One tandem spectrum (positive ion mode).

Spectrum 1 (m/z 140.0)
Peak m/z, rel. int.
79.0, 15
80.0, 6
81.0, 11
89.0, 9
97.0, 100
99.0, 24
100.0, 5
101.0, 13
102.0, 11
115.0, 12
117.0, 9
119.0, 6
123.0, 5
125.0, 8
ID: Best ion formula, uncertain: C2H7NO4P+. This scan alone may not settle the call. tR 31 s.

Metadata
Instrument: Maxis II HD Bruker q-TOF
Study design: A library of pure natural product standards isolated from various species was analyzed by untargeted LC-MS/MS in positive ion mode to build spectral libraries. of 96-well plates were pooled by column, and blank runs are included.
Run type: standard
Study: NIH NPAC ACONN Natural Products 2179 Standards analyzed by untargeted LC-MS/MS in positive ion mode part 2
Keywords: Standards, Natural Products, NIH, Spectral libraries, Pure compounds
